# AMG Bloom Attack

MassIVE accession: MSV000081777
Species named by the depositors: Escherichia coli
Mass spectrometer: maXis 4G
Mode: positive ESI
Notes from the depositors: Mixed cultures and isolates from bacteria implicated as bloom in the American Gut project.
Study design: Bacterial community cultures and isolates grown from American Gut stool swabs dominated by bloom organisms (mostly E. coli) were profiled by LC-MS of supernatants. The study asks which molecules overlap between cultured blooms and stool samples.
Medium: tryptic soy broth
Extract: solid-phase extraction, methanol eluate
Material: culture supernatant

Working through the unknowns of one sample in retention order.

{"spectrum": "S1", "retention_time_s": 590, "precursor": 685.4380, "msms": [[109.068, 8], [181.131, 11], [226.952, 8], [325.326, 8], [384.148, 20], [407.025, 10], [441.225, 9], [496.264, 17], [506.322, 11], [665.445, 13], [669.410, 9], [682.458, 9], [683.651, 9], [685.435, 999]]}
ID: Ion formula probably C42H63NaO4P+. Another ion of the same compound would help confirm this.

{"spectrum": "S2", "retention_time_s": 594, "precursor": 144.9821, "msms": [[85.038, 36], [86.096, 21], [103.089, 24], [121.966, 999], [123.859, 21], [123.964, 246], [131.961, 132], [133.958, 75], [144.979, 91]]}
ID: Likely inorganic or metal-containing ion.

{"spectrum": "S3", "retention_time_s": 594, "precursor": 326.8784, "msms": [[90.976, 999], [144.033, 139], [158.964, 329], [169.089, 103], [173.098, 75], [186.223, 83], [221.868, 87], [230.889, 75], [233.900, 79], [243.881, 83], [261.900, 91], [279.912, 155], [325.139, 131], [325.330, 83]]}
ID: Probably not a sample metabolite as such: salt cluster ion, C2H6O6Cl2Na4K+. This scan alone may not settle the call.

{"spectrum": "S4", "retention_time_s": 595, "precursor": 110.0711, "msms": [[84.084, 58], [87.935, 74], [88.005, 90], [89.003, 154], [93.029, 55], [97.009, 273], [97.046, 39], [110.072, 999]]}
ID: Ion formula probably C5H8N3+. This scan alone may not settle the call.

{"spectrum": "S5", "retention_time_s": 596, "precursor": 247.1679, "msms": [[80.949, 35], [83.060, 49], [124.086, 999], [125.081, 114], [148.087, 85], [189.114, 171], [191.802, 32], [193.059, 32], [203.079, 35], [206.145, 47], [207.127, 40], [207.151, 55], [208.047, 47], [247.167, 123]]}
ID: Ion formula probably C12H19N6+.
Peak assignments: 247.167 C12H19N6+ precursor; 189.114 C10H13N4+ loss of C2H6N2; 148.087 C8H10N3+ loss of C4H9N3; 125.081 C5H9N4+; 124.086 C6H10N3+; 83.060 C4H7N2+

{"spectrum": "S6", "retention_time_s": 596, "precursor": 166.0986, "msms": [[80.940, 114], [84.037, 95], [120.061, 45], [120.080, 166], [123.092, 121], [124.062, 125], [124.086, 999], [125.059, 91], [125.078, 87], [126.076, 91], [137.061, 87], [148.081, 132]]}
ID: C8H12N3O+; most likely C8H11N3O as [M+H]+. No structure assigned. This scan alone may not settle the call.
Peak assignments: 124.086 C6H10N3+ loss of C2H2O; 123.092 C7H11N2+ loss of HNCO
Chance of each structure for C8H11N3O [M+H]+: N-(2,5-dimethylpyrimidin-4-yl)acetamide, CC(=O)Nc1nc(C)ncc1C (in silico), p=7%; CC(=O)Nc1cnc(C)nc1C (in silico), p=3%; CC(=O)Nc1nc(C)cnc1C (in silico), p=3%; something else, p=87%

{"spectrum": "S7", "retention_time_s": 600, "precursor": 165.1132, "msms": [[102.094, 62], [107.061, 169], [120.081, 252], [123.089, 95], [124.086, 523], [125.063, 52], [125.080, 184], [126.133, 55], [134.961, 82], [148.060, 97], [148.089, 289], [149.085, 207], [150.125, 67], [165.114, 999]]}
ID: Ion formula C8H13N4+; adduct and structure open. This scan alone may not settle the call.

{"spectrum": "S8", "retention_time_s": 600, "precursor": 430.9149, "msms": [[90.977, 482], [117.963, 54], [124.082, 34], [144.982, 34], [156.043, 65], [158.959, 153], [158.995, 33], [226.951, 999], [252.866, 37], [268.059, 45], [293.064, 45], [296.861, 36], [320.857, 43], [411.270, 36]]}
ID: Likely inorganic or metal-containing ion.

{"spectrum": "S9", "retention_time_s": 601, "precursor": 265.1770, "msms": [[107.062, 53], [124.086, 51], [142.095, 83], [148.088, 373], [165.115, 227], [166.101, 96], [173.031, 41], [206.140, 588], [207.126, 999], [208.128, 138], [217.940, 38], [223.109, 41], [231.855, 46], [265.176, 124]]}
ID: Ion formula probably C12H21N6O+. Another ion of the same compound would help confirm this.
Peak assignments: 265.176 C12H21N6O+ precursor; 207.126 C10H15N4O+ loss of C2H6N2; 206.140 C10H16N5+ loss of C2H5NO; 124.086 C6H10N3+

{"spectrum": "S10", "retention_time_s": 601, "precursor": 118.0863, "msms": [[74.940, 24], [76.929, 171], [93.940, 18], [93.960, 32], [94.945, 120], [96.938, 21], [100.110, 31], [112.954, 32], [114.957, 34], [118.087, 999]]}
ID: Ion formula C5H12NO2+; adduct and structure open. This scan alone may not settle the call.

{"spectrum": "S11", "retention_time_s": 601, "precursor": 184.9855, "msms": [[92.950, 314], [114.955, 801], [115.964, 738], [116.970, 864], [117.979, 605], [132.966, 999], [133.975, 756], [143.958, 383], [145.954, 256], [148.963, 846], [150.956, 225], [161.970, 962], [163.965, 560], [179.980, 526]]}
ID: Likely inorganic or metal-containing ion.

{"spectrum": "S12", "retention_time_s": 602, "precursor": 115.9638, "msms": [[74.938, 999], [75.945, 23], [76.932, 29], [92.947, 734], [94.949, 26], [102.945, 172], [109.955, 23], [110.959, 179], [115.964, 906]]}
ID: Likely inorganic or metal-containing ion.

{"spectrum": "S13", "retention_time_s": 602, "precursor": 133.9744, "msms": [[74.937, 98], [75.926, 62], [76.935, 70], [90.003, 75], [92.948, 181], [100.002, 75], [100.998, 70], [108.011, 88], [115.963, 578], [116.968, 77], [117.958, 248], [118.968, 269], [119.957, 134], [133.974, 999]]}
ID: Ion formula probably C3H4NOS2+. This scan alone may not settle the call.

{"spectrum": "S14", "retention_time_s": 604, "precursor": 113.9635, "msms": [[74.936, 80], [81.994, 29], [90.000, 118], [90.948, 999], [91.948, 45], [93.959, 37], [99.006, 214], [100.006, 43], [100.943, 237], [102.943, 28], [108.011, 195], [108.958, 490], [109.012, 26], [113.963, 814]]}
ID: Likely inorganic or metal-containing ion.

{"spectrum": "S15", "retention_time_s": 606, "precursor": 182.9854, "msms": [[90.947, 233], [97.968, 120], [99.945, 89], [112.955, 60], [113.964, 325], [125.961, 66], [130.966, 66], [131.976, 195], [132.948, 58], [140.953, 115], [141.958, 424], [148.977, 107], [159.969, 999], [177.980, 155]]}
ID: Likely inorganic or metal-containing ion.
